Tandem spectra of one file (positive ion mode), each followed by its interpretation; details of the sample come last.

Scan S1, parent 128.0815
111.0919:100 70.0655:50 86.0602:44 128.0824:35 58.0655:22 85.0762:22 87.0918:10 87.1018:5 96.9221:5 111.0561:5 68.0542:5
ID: Tentative composition C5H10N3O+. Estimated probability 0.80. Retention 21.0 min.
Peak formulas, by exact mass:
  128.0824 C5H10N3O+ precursor
  111.0561 C5H7N2O+ loss of NH3
  86.0602 C4H8NO+ loss of CH2N2
  85.0762 C4H9N2+ loss of HNCO
  70.0655 C4H8N+ loss of CH2N2O
  58.0655 C3H8N+ loss of C2H2N2O

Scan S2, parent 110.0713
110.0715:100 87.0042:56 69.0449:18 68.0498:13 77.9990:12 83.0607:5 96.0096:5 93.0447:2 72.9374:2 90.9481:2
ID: Tentative composition C5H8N3+. Retention 20.4 min.

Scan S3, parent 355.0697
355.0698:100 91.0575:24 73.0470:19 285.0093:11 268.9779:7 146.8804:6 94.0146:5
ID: Likely siloxane background ion. Estimated probability 0.95. Retention 19.6 min.

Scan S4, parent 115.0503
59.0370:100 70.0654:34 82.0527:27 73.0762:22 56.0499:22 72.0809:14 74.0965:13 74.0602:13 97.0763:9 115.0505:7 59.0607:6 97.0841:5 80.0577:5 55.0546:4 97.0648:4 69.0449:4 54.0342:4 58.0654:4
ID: Tentative composition C4H7N2O2+. Retention 21.4 min.

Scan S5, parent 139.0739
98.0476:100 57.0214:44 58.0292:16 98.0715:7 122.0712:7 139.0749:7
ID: Low-mass fragments fit 122.0712 C6H8N3+, 98.0715 C4H8N3+. No formula scored well. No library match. Retention 20.6 min.

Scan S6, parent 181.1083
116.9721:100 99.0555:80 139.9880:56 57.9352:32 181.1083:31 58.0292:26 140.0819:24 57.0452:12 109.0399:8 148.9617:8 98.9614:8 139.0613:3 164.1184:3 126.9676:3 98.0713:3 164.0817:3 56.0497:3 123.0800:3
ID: Ion formula C8H13N4O+; adduct and structure open. Another ion of the same compound would help confirm this. Some main peaks are unassigned, so the spectrum may be mixed. Retention 20.8 min.

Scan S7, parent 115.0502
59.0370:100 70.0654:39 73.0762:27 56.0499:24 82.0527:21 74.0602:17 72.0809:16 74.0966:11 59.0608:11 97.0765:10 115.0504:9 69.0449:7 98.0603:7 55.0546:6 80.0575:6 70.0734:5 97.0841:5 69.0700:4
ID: Tentative composition C4H7N2O2+. Estimated probability 0.62. Retention 20.8 min.
Peak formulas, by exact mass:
  115.0504 C4H7N2O2+ precursor
  69.0449 C3H5N2+ loss of CH2O2
  59.0608 C2H7N2+ loss of C2O2
  56.0499 C3H6N+ loss of CHNO2

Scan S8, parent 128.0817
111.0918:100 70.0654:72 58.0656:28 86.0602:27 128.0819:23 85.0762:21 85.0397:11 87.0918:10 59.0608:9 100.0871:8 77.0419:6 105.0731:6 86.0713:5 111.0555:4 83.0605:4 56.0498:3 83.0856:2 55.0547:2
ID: Tentative composition C5H10N3O+. Estimated probability 0.80. Retention 20.4 min.
Peak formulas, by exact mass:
  128.0819 C5H10N3O+ precursor
  111.0555 C5H7N2O+ loss of NH3
  100.0871 C4H10N3+ loss of CO
  86.0713 C3H8N3+ loss of C2H2O
  86.0602 C4H8NO+ loss of CH2N2
  85.0762 C4H9N2+ loss of HNCO
  85.0397 C3H5N2O+ loss of C2H5N
  70.0654 C4H8N+ loss of CH2N2O
  59.0608 C2H7N2+ loss of C3H3NO
  58.0656 C3H8N+ loss of C2H2N2O

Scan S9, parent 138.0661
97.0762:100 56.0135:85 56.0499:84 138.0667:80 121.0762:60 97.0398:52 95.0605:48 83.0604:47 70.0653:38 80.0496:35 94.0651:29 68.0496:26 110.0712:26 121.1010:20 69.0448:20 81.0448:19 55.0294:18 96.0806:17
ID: Ion formula C6H8N3O+; adduct and structure open. Estimated probability 1.00. Retention 20.4 min.
Peak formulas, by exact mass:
  138.0667 C6H8N3O+ precursor
  110.0712 C5H8N3+ loss of CO
  97.0398 C4H5N2O+ loss of C2H3N
  95.0605 C5H7N2+ loss of HNCO
  83.0604 C4H7N2+ loss of C2HNO
  81.0448 C4H5N2+ loss of C2H3NO
  80.0496 C5H6N+ loss of CH2N2O
  70.0653 C4H8N+ loss of C2N2O
  69.0448 C3H5N2+ loss of C3H3NO
  68.0496 C4H6N+ loss of C2H2N2O
  56.0499 C3H6N+ loss of C3H2N2O
  56.0135 C2H2NO+ loss of C4H6N2
  55.0294 C2H3N2+ loss of C4H5NO

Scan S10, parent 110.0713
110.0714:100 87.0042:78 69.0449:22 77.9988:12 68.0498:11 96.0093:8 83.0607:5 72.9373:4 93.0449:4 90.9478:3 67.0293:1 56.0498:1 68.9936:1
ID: Likely formula C5H7N3 ([M+H]+, ion C5H8N3+). Retention 19.8 min.

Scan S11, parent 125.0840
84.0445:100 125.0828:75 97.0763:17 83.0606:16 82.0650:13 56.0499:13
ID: Low-mass fragments fit 97.0763 C5H9N2+, 84.0445 C4H6NO+, 83.0606 C4H7N2+, 82.0650 C5H8N+, 56.0499 C3H6N+. Possible markers: 84.0445 (glutamate or glutamine fragment). No formula scored well. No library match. Retention 20.5 min.

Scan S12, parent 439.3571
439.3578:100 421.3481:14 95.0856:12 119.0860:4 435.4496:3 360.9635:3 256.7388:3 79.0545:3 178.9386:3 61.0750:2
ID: Tentative composition C30H47O2+. Estimated probability 0.88. Retention 19.6 min.
Possible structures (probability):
  CC(C=O)=CCCC(C)C1CCC2(C)C3=CCC4C(C)(C)C(O)CCC45CC35CCC12C as [M+H]+: 0.11
  CC(C)=CCCC(C)C1C(O)CC2(C)C3=CCC4C(C)(C)C(=O)CCC4(C)C3=CCC12C as [M+H]+: 0.08
  Lucidadiol, CC(=CCCC(C)C1CCC2(C)C3=C(CCC12C)C1(C)CCC(O)C(C)(C)C1CC3=O)CO as [M+H-H2O]+: 0.06
  something else: 0.75
Peak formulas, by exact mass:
  439.3578 C30H47O2+ precursor
  421.3481 C30H45O+ loss of H2O
  119.0860 C9H11+
  95.0856 C7H11+
  79.0545 C6H7+

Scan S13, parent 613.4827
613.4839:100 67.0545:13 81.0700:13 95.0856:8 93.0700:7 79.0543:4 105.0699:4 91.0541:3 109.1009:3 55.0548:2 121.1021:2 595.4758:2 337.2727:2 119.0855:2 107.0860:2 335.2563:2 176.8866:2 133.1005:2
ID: Likely formula C39H64O5 ([M+H]+, ion C39H65O5+). Estimated probability 0.90. Retention 20.1 min.
Peak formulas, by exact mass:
  613.4839 C39H65O5+ precursor
  133.1005 C10H13+
  121.1021 C9H13+
  119.0855 C9H11+
  109.1009 C8H13+
  107.0860 C8H11+
  105.0699 C8H9+
  95.0856 C7H11+
  93.0700 C7H9+
  91.0541 C7H7+
  81.0700 C6H9+
  79.0543 C6H7+
  67.0545 C5H7+
  55.0548 C4H7+

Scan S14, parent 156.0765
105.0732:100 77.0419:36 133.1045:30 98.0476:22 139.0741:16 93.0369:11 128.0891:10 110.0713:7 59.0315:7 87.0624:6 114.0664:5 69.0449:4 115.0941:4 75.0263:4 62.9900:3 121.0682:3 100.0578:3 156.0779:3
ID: Tentative composition C6H10N3O2+. This scan alone may not settle the call. Some main peaks are unassigned, so the spectrum may be mixed. Retention 20.8 min.

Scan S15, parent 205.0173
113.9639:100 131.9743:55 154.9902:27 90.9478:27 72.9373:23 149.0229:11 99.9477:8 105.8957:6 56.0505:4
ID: Likely inorganic or metal-containing ion. Estimated probability 0.80. Retention 19.9 min.

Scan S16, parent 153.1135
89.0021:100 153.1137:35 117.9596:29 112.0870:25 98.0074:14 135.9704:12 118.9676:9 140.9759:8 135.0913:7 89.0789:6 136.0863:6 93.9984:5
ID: Ion formula C7H13N4+; adduct and structure open. This scan alone may not settle the call. Some main peaks are unassigned, so the spectrum may be mixed. Retention 20.0 min.

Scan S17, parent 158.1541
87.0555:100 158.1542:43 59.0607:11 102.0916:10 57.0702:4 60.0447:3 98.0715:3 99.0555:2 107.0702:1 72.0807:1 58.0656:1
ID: Likely formula C9H19NO ([M+H]+, ion C9H20NO+). Some main peaks are unassigned, so the spectrum may be mixed. Retention 20.9 min.

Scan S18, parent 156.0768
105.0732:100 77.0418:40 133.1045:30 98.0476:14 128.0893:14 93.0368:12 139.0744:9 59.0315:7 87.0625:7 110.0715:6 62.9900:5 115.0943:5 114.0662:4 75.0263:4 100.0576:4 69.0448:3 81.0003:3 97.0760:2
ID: Tentative composition C6H10N3O2+. This scan alone may not settle the call. Some main peaks are unassigned, so the spectrum may be mixed. Retention 20.2 min.

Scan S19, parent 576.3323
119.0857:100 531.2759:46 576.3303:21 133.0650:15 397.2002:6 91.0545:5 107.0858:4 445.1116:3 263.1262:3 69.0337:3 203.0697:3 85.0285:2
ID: Tentative composition C35H46NO6+. This scan alone may not settle the call. Estimated probability 0.88. Retention 19.6 min.
Peak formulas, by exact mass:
  576.3303 C35H46NO6+ precursor
  531.2759 C33H39O6+ loss of C2H7N
  133.0650 C9H9O+
  119.0857 C9H11+
  107.0858 C8H11+
  91.0545 C7H7+

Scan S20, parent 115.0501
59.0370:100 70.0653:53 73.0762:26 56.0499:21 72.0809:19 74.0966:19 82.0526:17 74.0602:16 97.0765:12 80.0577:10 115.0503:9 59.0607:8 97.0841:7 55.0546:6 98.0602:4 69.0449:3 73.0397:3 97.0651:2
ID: Tentative composition C4H7N2O2+. Retention 20.3 min.

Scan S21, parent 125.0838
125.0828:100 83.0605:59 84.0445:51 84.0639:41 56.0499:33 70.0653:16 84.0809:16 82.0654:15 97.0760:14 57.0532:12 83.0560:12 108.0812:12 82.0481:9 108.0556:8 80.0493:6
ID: Low-mass fragments fit 108.0812 C7H10N+, 108.0556 C5H6N3+, 97.0760 C5H9N2+, 84.0809 C5H10N+, 84.0445 C4H6NO+, 83.0605 C4H7N2+, 82.0654 C5H8N+, 80.0493 C5H6N+, 70.0653 C4H8N+, 56.0499 C3H6N+. Possible markers: 84.0809 (lysine or pipecolate immonium), 84.0445 (glutamate or glutamine fragment), 70.0653 (proline immonium). No formula scored well. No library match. Retention 21.0 min.

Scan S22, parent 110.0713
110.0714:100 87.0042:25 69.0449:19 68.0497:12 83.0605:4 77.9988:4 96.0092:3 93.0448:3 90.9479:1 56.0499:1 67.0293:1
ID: Tentative composition C5H8N3+. Estimated probability 0.76. Retention 21.2 min.
Peak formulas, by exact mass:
  110.0714 C5H8N3+ precursor
  93.0448 C5H5N2+ loss of NH3
  83.0605 C4H7N2+ loss of HCN
  69.0449 C3H5N2+ loss of C2H3N
  68.0497 C4H6N+ loss of CH2N2

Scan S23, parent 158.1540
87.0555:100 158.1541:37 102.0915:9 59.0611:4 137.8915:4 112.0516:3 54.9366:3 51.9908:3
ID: Tentative composition C9H20NO+. This scan alone may not settle the call. Some main peaks are unassigned, so the spectrum may be mixed. Retention 21.3 min.

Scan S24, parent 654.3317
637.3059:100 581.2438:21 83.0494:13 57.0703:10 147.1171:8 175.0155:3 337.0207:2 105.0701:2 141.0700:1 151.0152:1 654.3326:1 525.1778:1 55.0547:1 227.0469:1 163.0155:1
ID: Tentatively CC(C)(C)c1ccc(OP2(=O)OCC3(CO2)COP(=O)(Oc2ccc(C(C)(C)C)cc2C(C)(C)C)OC3)c(C(C)(C)C)c1 (C33H50O8P2, [M+NH4]+). Estimated probability 0.61. Retention 19.5 min.
Possible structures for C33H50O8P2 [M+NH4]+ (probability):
  CC(C)(C)c1ccc(OP2(=O)OCC3(CO2)COP(=O)(Oc2ccc(C(C)(C)C)cc2C(C)(C)C)OC3)c(C(C)(C)C)c1: 0.61
  something else: 0.39
Peak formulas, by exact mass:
  654.3326 C33H54NO8P2+ precursor
  637.3059 C33H51O8P2+ loss of NH3
  581.2438 C29H43O8P2+ loss of C4H11N
  147.1171 C11H15+
  83.0494 C5H7O+
  57.0703 C4H9+

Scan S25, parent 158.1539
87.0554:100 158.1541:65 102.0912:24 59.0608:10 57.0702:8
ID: Likely formula C9H19NO ([M+H]+, ion C9H20NO+). Retention 20.0 min.

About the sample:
Source: Camellia sinensis
Mass spectrometer: Thermo Q-Exactive Focus
Sample: material: dark tea leaves; time: 2 years storage; treatment: Qingzhuan brick tea; factory: Xinding Biological Technology Co. Ltd
Project: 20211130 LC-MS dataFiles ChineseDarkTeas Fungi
